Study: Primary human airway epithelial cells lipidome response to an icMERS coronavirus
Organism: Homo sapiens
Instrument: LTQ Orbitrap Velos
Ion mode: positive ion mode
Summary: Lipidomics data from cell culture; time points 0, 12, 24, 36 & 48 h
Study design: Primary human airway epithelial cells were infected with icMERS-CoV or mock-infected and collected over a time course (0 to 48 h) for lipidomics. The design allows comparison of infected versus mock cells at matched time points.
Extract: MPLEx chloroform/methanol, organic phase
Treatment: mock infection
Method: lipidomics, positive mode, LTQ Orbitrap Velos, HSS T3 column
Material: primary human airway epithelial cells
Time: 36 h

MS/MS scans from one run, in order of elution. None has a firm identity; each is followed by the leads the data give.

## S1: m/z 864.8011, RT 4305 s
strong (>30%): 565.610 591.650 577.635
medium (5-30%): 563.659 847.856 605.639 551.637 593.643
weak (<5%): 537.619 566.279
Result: Ion formula C54H106NO6+; adduct and structure open. A better scan would help confirm this.

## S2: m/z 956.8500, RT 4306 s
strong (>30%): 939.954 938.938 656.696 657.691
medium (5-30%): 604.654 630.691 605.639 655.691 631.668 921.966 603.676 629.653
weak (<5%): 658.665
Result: Tentative composition C61H112NO6+. What was isolated is the M+2 isotope of that ion.

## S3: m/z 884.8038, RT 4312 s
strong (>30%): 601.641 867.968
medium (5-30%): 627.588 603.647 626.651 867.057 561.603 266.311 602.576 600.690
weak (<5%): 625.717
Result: Tentative composition C57H106NO5+. This ion alone may not settle the call.

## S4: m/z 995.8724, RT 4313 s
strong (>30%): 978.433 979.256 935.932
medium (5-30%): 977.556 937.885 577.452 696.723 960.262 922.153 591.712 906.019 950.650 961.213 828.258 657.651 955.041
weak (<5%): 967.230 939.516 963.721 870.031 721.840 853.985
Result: Tentative composition C63H115N2O6+. This ion alone may not settle the call.

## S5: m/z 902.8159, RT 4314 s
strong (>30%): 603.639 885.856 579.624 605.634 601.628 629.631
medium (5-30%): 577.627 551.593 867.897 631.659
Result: Tentative composition C57H108NO6+.

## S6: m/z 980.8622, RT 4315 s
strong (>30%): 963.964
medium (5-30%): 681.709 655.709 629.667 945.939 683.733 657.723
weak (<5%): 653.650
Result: Ion formula C63H114NO6+; adduct and structure open. A better scan would help confirm this. Much of the strong signal is not assigned to this ion.

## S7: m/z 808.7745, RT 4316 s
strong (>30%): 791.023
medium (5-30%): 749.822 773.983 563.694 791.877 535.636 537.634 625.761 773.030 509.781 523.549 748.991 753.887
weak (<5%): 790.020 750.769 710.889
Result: Tentative composition C51H102NO5+. Much of the strong signal is not assigned to this ion.

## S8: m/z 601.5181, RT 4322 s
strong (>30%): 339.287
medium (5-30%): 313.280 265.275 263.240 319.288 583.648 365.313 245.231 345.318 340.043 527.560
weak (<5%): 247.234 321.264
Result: Tentative composition C39H69O4+. Confidence 0.81.
Peaks: 339.287 C21H39O3+; 345.318 C24H41O+

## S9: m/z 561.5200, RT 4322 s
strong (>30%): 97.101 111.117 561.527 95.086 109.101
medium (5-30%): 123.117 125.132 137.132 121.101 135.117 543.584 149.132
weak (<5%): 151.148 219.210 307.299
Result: Fragments with one fitting formula: 149.132 C11H17+, 137.132 C10H17+, 135.117 C10H15+, 125.132 C9H17+, 123.117 C9H15+, 121.101 C9H13+, 111.117 C8H15+, 109.101 C8H13+, 97.101 C7H13+, 95.086 C7H11+. Candidate ion formulas, none certain: C32H69N2O5+ (96% of fragment height); C37H69O3+ (96% of fragment height).

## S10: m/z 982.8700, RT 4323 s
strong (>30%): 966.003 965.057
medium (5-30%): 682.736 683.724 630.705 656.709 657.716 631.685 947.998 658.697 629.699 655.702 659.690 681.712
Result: Tentative composition C63H114NO6+. What was isolated is the M+2 isotope of that ion.

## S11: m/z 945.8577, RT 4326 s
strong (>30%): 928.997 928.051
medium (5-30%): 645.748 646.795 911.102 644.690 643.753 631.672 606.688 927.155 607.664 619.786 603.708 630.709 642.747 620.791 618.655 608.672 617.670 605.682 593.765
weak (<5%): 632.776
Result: Tentative composition C59H113N2O6+. This ion alone may not settle the call.

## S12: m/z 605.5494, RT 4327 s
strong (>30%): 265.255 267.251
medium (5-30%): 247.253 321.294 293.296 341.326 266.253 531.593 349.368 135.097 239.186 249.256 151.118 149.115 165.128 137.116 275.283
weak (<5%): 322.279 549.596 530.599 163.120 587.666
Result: Tentative composition C39H73O4+.

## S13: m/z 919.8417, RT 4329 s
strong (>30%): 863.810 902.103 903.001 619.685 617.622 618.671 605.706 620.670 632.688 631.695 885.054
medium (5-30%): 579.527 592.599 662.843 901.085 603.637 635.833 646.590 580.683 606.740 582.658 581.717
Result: Tentative composition C57H111N2O6+. This ion alone may not settle the call.

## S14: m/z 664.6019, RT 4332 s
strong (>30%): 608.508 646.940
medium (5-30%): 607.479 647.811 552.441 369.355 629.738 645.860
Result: Tentative composition C45H78NO2+.

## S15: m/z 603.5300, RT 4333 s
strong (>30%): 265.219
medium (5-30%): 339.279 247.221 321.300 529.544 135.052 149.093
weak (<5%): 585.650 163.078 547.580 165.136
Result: Ion formula C39H71O4+; adduct and structure open. A better scan would help confirm this.

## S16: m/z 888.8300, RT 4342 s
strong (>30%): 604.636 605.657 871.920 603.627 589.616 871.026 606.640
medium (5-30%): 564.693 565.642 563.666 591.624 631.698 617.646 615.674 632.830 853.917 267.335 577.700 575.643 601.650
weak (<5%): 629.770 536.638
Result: Tentative composition C57H110NO5+. A better scan would help confirm this. Confidence 0.89.
Peaks: 604.636 C41H82NO+; 605.657 C42H85O+

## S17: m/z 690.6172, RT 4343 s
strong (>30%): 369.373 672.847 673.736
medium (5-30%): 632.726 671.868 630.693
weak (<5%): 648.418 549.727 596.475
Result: Tentative composition C47H80NO2+. A better scan would help confirm this. Confidence 0.67.
Peaks: 369.373 C24H49O2+

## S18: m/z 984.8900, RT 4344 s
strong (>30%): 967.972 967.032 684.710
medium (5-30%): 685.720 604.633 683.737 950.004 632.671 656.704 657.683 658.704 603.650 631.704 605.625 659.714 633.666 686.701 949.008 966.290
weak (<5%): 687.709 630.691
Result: Tentative composition C63H118NO6+. Much of the strong signal is not assigned to this ion.

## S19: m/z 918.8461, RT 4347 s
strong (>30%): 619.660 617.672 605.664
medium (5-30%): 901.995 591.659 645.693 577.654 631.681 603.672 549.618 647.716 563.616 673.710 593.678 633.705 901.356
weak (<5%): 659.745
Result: Ion formula C58H112NO6+; adduct and structure open. Likely class: Glycerolipids. A better scan would help confirm this. Confidence 0.98.
Peaks: 563.616 C39H79O+; 605.664 C42H85O+; 645.693 C45H89O+; 659.745 C47H95+

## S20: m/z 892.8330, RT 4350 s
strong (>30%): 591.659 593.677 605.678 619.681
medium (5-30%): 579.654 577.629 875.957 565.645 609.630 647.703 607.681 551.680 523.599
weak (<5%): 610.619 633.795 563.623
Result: Ion formula C56H110NO6+; adduct and structure open. A better scan would help confirm this.

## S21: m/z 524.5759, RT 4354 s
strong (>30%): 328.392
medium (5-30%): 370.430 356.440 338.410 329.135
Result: Ion formula C35H74NO+; adduct and structure open. A better scan would help confirm this.

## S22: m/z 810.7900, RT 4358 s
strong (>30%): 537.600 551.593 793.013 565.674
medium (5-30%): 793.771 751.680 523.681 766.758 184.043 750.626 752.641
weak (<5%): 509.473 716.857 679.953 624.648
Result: Tentative composition C51H104NO5+.
